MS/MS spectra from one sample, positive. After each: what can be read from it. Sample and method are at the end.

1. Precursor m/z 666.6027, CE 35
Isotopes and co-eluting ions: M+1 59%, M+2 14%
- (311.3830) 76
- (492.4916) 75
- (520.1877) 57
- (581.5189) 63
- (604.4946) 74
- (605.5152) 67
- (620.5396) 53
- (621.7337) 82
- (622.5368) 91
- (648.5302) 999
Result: Ion formula probably C41H80NO5+. This scan alone may not settle the call. Much of the strong signal is not assigned to this ion. Retention 5904 s.

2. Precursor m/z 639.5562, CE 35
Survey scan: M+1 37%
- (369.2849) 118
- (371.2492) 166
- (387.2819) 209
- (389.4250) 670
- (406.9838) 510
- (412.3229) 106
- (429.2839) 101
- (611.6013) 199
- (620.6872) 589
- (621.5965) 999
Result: Ion formula probably C39H75O6+. This scan alone may not settle the call. Much of the strong signal is not assigned to this ion. Retention 5898 s.

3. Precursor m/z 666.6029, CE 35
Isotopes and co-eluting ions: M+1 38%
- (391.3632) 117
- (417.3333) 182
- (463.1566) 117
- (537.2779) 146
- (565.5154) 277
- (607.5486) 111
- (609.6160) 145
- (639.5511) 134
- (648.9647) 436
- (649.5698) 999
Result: Ion formula probably C41H80NO5+. This scan alone may not settle the call. Retention 5896 s.

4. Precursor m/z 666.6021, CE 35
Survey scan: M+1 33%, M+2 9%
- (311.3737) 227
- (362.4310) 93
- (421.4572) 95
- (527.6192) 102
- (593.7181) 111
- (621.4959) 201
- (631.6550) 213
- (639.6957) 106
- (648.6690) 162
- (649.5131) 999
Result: Ion formula probably C41H80NO5+. This scan alone may not settle the call. Much of the strong signal is not assigned to this ion. Retention 5907 s.

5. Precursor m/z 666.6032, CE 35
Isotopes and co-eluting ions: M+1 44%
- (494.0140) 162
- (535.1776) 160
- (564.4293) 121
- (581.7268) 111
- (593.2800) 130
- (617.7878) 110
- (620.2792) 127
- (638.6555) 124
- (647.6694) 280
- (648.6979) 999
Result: Ion formula probably C41H80NO5+. This scan alone may not settle the call. Much of the strong signal is not assigned to this ion. Retention 5916 s.

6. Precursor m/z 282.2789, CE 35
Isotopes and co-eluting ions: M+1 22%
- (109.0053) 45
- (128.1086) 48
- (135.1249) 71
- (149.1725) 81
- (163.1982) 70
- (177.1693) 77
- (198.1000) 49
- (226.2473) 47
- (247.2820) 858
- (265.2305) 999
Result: Ion formula probably C18H36NO+. Much of the strong signal is not assigned to this ion. Retention 5920 s.

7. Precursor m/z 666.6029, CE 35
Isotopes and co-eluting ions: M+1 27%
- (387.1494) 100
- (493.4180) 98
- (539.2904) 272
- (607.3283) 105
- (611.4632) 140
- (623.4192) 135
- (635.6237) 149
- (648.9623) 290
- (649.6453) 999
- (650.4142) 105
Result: Ion formula probably C41H80NO5+. This scan alone may not settle the call. Much of the strong signal is not assigned to this ion. Retention 5901 s.

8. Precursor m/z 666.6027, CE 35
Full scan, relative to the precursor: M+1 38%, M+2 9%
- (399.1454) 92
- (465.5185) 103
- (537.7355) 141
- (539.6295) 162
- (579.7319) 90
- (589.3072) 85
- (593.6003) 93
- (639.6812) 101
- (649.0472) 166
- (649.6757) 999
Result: Ion formula probably C41H80NO5+. This scan alone may not settle the call. Much of the strong signal is not assigned to this ion. Retention 5915 s.

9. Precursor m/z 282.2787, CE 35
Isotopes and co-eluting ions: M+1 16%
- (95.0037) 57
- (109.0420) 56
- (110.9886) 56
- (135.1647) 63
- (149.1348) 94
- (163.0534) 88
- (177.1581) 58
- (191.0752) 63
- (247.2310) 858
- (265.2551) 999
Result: Ion formula probably C18H36NO+. Retention 5916 s.

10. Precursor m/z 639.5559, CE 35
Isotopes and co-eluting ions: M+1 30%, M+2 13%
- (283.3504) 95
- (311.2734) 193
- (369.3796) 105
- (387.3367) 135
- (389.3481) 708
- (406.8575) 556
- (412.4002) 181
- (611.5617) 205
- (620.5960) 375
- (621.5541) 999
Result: Ion formula probably C39H75O6+. Much of the strong signal is not assigned to this ion. Retention 5906 s.

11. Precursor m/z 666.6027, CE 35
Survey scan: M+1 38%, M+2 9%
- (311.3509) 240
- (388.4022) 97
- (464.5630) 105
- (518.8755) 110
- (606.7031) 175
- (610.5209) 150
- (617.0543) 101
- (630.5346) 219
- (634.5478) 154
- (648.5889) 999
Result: Ion formula probably C41H80NO5+. This scan alone may not settle the call. Retention 5914 s.

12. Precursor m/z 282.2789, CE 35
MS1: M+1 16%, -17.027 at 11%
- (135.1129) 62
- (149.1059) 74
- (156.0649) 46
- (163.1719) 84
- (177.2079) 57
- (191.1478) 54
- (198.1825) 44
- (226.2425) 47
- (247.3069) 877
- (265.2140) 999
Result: Ion formula probably C18H36NO+. Much of the strong signal is not assigned to this ion. Retention 5922 s.

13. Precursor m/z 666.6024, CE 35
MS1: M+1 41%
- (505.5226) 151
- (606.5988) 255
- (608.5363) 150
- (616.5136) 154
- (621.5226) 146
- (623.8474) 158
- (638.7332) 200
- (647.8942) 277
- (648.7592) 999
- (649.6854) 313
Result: Ion formula probably C41H80NO5+. This scan alone may not settle the call. Much of the strong signal is not assigned to this ion. Retention 5920 s.

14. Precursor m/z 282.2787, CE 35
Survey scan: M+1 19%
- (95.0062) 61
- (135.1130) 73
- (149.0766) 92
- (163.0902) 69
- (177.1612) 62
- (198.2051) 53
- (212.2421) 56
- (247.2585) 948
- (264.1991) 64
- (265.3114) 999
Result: Ion formula probably C18H36NO+. This scan alone may not settle the call. Much of the strong signal is not assigned to this ion. Retention 5912 s.

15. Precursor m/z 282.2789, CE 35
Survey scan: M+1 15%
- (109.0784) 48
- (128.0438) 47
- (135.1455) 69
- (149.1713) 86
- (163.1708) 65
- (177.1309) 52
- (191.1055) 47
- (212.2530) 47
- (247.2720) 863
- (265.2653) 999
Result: Ion formula probably C18H36NO+. Much of the strong signal is not assigned to this ion. Retention 5909 s.

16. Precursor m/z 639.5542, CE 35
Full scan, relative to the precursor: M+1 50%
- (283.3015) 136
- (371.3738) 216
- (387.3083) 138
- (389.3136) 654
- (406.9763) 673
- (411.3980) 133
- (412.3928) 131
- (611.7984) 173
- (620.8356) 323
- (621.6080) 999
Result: Ion formula probably C39H75O6+. This scan alone may not settle the call. Much of the strong signal is not assigned to this ion. Retention 5920 s.

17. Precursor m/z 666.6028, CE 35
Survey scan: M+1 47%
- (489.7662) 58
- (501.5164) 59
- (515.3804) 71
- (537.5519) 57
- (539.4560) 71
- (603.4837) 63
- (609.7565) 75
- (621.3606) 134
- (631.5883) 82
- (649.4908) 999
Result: Ion formula probably C41H80NO5+. This scan alone may not settle the call. Much of the strong signal is not assigned to this ion. Retention 5898 s.

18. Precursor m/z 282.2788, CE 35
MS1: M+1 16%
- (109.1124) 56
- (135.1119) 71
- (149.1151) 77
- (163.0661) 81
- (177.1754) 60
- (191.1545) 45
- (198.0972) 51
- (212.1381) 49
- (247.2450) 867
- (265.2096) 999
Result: Ion formula probably C18H36NO+. Much of the strong signal is not assigned to this ion. Retention 5914 s.

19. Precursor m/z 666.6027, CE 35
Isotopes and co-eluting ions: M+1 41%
- (311.2006) 100
- (415.3281) 86
- (533.4628) 116
- (603.7838) 111
- (606.6358) 113
- (608.6030) 91
- (620.1928) 140
- (634.6158) 91
- (648.5683) 999 C41H76O5+•
- (649.5753) 111 C41H77O5+ loss of NH3
Result: Ion formula probably C41H80NO5+. Confidence 0.54. Retention 5912 s.

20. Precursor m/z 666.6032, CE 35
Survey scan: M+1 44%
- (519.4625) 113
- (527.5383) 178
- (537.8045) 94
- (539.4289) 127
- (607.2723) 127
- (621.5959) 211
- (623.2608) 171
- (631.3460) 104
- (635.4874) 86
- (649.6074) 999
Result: Ion formula probably C41H80NO5+. This scan alone may not settle the call. Much of the strong signal is not assigned to this ion. Retention 5917 s.

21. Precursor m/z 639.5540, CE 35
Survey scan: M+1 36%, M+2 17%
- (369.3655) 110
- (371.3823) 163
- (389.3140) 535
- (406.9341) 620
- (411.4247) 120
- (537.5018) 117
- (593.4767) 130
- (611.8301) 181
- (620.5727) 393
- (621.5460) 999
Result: Ion formula probably C39H75O6+. Much of the strong signal is not assigned to this ion. Retention 5916 s.

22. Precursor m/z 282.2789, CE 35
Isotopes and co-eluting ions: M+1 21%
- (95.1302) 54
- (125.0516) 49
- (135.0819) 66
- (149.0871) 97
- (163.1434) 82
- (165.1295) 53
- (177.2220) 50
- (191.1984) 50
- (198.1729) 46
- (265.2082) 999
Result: Ion formula probably C18H36NO+. This scan alone may not settle the call. Much of the strong signal is not assigned to this ion. Retention 5910 s.

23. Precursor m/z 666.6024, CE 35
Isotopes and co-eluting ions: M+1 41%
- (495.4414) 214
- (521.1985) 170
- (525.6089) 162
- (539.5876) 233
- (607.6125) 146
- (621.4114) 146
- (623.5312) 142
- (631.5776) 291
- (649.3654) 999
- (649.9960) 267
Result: Ion formula probably C41H80NO5+. This scan alone may not settle the call. Much of the strong signal is not assigned to this ion. Retention 5921 s.

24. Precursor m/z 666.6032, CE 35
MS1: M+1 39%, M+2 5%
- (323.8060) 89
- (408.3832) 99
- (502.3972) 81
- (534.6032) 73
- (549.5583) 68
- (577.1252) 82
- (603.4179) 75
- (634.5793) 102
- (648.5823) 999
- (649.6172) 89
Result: Ion formula probably C41H80NO5+. Much of the strong signal is not assigned to this ion. Retention 5901 s.

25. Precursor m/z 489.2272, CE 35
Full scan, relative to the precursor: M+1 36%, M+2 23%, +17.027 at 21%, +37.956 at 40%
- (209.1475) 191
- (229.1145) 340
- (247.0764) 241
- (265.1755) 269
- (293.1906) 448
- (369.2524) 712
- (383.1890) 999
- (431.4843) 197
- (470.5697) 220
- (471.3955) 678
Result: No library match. No confident formula. Retention 5898 s.

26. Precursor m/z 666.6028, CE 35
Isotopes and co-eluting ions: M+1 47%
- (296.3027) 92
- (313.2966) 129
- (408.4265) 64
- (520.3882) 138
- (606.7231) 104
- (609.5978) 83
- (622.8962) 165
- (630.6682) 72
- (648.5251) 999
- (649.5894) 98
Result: Ion formula probably C41H80NO5+. This scan alone may not settle the call. Much of the strong signal is not assigned to this ion. Retention 5897 s.

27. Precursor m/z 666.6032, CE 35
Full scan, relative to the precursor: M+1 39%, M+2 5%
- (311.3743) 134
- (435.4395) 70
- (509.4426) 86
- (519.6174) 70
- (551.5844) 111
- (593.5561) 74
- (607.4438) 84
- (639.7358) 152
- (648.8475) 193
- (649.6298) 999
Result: Ion formula probably C41H80NO5+. This scan alone may not settle the call. Much of the strong signal is not assigned to this ion. Retention 5903 s.

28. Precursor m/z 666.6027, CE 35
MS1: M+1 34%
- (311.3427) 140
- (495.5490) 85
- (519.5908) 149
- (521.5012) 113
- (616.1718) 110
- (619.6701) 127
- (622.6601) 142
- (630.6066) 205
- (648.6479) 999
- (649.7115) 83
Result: Ion formula probably C41H80NO5+. This scan alone may not settle the call. Much of the strong signal is not assigned to this ion. Retention 5908 s.

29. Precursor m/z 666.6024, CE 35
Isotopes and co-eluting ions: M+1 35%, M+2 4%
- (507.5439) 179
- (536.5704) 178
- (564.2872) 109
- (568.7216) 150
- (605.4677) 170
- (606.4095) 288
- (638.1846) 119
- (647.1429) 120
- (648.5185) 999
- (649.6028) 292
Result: Ion formula probably C41H80NO5+. This scan alone may not settle the call. Much of the strong signal is not assigned to this ion. Retention 5918 s.

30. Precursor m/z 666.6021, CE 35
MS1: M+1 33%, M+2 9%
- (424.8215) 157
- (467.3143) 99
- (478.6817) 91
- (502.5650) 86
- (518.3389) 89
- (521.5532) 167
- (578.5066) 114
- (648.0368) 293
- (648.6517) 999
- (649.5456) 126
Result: Ion formula probably C41H80NO5+. This scan alone may not settle the call. Much of the strong signal is not assigned to this ion. Retention 5906 s.

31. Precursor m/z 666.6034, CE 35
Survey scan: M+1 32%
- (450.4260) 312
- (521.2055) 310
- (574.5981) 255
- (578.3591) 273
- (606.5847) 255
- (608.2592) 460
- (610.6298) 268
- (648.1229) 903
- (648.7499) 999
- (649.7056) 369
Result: Ion formula probably C41H80NO5+. This scan alone may not settle the call. Much of the strong signal is not assigned to this ion. Retention 5910 s.

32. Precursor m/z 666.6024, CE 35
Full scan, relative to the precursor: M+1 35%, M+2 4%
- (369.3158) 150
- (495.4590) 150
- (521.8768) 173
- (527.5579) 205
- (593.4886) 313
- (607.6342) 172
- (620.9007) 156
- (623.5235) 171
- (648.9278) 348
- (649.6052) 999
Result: Ion formula probably C41H80NO5+. This scan alone may not settle the call. Much of the strong signal is not assigned to this ion. Retention 5918 s.

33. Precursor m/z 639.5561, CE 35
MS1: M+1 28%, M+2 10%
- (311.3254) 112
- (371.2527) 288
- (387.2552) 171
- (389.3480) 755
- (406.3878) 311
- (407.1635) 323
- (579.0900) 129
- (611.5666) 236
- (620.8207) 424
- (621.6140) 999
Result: Ion formula probably C39H75O6+. This scan alone may not settle the call. Much of the strong signal is not assigned to this ion. Retention 5918 s.

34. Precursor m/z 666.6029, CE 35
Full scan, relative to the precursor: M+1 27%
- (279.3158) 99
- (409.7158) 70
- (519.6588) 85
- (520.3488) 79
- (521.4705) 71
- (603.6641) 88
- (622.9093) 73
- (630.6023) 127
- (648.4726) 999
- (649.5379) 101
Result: Ion formula probably C41H80NO5+. This scan alone may not settle the call. Much of the strong signal is not assigned to this ion. Retention 5899 s.

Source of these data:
Listed for the study as a whole: Petroselinum crispum, blank sample
Instrument: LTQ-FT (Thermo Fisher Scientific)
Sample: treatment: cultivation shelf grown, 15N labeled; tissue: root; cultivar: Paramount; organism: Petroselinum crispum
Study: LC-MS analysis of parsley
